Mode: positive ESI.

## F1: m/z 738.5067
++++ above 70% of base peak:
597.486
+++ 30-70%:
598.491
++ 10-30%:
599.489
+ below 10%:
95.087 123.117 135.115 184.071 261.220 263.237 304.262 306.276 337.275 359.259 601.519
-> Composition C41H73NO8P+; not identified further. RT 10.1 min.

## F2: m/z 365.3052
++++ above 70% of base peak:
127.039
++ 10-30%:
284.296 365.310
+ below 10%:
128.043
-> Ion C23H41O3+, likely [M+H]+ of C23H40O3; structure open. RT 10.2 min.
Candidates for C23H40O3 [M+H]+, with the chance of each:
- 4-hydroxy-6-(11-methylheptadecyl)-pyran-2-one, CCCCCCC(C)CCCCCCCCCCc1cc(O)cc(=O)o1: 0.25
- 4-hydroxy-5-methyl-6-heptadecylpyran-2-one, CCCCCCCCCCCCCCCCCc1oc(=O)cc(O)c1C: 0.07
- other: 0.68
Fragment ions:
- 127.039 = C6H7O3+
- 365.310 = C23H41O3+ precursor

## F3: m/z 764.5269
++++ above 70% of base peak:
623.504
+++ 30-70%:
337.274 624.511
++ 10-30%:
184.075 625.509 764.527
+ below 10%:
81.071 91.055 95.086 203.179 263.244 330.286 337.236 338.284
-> Composition C43H75NO8P+; not identified further. RT 10.5 min.

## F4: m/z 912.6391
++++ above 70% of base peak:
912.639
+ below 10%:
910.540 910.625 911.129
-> Best ion formula, uncertain: C48H91NNaO13+. RT 10.7 min.

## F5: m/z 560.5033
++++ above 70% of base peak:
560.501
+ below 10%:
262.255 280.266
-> Likely the lipid Cer 34:1;O2 (C34H67NO3, [M+Na]+). This ion alone may not settle the call. RT 11.4 min.
Fragment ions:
- 262.255 = C18H32N+
- 560.501 = C34H67NNaO3+ precursor

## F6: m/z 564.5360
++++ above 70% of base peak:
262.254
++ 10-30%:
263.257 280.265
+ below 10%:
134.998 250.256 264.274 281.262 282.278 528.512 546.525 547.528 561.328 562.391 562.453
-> Best ion formula, uncertain: C36H70NO3+. This spectrum alone may not be enough to confirm it. RT 11.5 min.
Fragment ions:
- 262.254 = C18H32N+
- 280.265 = C18H34NO+

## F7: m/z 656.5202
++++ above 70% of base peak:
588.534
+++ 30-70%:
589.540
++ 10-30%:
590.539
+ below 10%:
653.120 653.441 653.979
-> Likely inorganic or metal-containing ion. RT 12.1 min.

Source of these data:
Source given for the study: food metagenome
Acquired on: maXis
Study design: Untargeted metabolomics of a plate of diverse complex foods from the Global FoodOmics project, extracted with ethanol. The runs cover many different foods with no controlled comparison, plus solvent blanks and a standard mix.
Preparation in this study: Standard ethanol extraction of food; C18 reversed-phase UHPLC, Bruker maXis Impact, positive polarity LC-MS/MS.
Method: C18 RP-UHPLC, maXis Impact, positive LC-MS/MS
Material: Mexican_style_pork_stew_no_potatoes_tomato_based_sauce_mixture_cerdo_guisado_sin_papas
Extract: ethanol
Dataset: GFOP - Food - Plate13 complex
